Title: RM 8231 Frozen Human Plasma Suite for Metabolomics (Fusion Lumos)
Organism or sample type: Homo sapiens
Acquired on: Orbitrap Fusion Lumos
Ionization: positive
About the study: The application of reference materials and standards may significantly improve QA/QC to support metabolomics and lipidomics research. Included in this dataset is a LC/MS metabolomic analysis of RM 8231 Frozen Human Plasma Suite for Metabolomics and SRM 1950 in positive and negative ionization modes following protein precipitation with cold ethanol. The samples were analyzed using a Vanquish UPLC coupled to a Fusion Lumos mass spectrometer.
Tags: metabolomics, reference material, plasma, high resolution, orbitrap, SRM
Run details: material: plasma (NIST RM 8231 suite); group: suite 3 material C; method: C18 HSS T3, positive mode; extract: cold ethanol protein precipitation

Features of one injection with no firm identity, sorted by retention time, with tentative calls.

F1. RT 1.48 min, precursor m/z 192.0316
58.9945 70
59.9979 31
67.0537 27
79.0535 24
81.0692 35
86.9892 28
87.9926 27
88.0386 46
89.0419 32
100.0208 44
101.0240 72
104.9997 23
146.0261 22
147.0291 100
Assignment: C6H10NO4S+; most likely C6H9NO4S as [M+H]+. No structure assigned.

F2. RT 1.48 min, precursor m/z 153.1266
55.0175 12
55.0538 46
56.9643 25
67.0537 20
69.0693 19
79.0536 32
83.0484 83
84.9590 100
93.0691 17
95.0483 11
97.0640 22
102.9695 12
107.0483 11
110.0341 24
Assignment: C10H17O+; most likely C10H16O as [M+H]+. No structure assigned. Estimated probability 0.72.
Ranked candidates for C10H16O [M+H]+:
  2,4-Decadienal, CCCCCC=CC=CC=O 25%
  dec-1-en-4-yn-3-ol, C=CC(O)C#CCCCCC 5%
  something else 70%
Annotated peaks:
  55.0175: C3H3O+ loss of C7H14
  55.0538: C4H7+ loss of C6H10O
  67.0537: C5H7+ loss of C5H10O
  69.0693: C5H9+ loss of C5H8O
  79.0536: C6H7+ loss of C4H10O
  83.0484: C5H7O+ loss of C5H10
  93.0691: C7H9+ loss of C3H8O
  95.0483: C6H7O+ loss of C4H10
  97.0640: C6H9O+ loss of C4H8

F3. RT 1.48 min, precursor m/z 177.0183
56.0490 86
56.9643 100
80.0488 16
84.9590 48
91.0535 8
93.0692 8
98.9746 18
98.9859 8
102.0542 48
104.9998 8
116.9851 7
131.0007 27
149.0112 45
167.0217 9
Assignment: Likely calcium adduct ion: CaC4H8N3ONa+. Estimated probability 0.84.

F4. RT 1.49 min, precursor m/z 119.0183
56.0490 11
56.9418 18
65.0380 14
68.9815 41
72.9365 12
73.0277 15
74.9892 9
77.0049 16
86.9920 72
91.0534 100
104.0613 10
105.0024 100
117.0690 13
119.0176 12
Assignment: Likely magnesium adduct ion: MgC2H7O4+. Estimated probability 0.87.

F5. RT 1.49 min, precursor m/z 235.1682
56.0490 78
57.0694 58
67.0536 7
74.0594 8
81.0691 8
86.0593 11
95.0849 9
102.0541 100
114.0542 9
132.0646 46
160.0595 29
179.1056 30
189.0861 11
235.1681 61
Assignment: Composition C15H23O2+; not identified further. This scan alone may not settle the call. Much of the strong signal is not assigned to this ion.

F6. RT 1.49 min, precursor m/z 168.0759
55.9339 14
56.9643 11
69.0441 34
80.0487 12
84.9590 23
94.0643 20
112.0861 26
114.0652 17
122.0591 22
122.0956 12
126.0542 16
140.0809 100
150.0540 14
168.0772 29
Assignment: Tentative composition C7H10N3O2+. Estimated probability 0.74.
Annotated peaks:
  69.0441: C3H5N2+ loss of C4H5NO2
  80.0487: C5H6N+ loss of C2H4N2O2
  94.0643: C6H8N+ loss of CH2N2O2
  112.0861: C5H10N3+ loss of C2O2
  114.0652: C4H8N3O+ loss of C3H2O
  126.0542: C6H8NO2+ loss of CH2N2
  140.0809: C6H10N3O+ loss of CO
  168.0772: C7H10N3O2+ (precursor)

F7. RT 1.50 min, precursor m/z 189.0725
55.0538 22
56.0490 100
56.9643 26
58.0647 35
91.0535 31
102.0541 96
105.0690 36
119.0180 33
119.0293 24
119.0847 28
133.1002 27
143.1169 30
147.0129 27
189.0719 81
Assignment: Small ions: 105.0690 C8H9+, 91.0535 C7H7+, 58.0647 C3H8N+, 56.0490 C3H6N+. Possible markers: 91.0535 (benzyl or tropylium).

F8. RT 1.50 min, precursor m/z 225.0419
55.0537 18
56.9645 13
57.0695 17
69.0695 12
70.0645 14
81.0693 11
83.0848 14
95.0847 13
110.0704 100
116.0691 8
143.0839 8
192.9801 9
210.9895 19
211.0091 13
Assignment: Small ions: 110.0704 C5H8N3+, 83.0848 C6H11+, 81.0693 C6H9+, 70.0645 C4H8N+, 69.0695 C5H9+, 57.0695 C4H9+, 55.0537 C4H7+. Possible markers: 110.0704 (histidine immonium).

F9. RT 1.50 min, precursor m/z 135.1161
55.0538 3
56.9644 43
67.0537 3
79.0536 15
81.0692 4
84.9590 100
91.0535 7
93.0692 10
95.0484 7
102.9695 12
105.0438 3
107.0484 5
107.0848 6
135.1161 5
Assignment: Tentative composition C10H15+. This ion alone may not settle the call. Much of the strong signal is not assigned to this ion.

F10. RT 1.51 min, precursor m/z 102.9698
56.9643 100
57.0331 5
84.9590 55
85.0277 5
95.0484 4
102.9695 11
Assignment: Likely calcium adduct ion: CaCH3O3+. Estimated probability 0.91.

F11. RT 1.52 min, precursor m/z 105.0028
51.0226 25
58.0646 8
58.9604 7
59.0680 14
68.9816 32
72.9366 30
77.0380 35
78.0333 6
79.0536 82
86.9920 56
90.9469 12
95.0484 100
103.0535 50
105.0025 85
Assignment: Precursor loses H2O to 86.9920, 2 H2O to 68.9816.

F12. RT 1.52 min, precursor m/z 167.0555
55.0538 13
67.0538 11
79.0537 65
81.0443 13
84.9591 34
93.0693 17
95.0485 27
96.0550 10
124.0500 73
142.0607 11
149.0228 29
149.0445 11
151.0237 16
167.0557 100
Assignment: C6H7N4O2+; most likely C6H6N4O2 as [M+H]+. No structure assigned.

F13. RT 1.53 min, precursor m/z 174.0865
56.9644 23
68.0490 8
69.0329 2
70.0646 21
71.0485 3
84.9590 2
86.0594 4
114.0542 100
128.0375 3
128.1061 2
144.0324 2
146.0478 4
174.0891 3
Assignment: Tentative composition C6H12N3O3+. Estimated probability 0.57.
Ranked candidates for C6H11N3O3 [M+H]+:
  2-oxoarginine, N=C(N)NCCCC(=O)C(=O)O 33%
  something else 67%
Annotated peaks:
  68.0490: C4H6N+
  70.0646: C4H8N+
  114.0542: C5H8NO2+ loss of CH4N2O

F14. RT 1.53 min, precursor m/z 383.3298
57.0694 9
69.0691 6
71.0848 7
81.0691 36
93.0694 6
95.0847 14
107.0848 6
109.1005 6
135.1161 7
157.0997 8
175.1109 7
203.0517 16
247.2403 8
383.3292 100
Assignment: Tentatively 3,5-cholestadien-7-one, CC(C)CCCC(C)C1CCC2C3C(=O)C=C4C=CCCC4(C)C3CCC12C or a related isomer (C27H42O, [M+H]+). Likely class: Steroids and steroid derivatives. Estimated probability 0.51.
Ranked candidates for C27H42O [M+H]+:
  3,5-cholestadien-7-one, CC(C)CCCC(C)C1CCC2C3C(=O)C=C4C=CCCC4(C)C3CCC12C 41%
  CC(C)CCCC(C)C1CCC2C3=CC=C4CC(=O)CCC4(C)C3CCC21C 20%
  CC(C)CCCC(C)C1CCC2C3=CC(=O)C4CC=CCC4(C)C3CCC21C 6%
  something else 33%
Annotated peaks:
  57.0694: C4H9+
  69.0691: C5H9+
  71.0848: C5H11+
  81.0691: C6H9+
  93.0694: C7H9+
  95.0847: C7H11+
  107.0848: C8H11+
  109.1005: C8H13+
  135.1161: C10H15+
  157.0997: C12H13+
  175.1109: C12H15O+
  247.2403: C18H31+
  383.3292: C27H43O+ (precursor)

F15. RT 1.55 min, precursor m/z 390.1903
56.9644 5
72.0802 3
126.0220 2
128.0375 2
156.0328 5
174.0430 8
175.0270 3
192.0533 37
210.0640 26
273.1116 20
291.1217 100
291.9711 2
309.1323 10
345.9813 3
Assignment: Tentative composition C21H28NO6+. This scan alone may not settle the call.
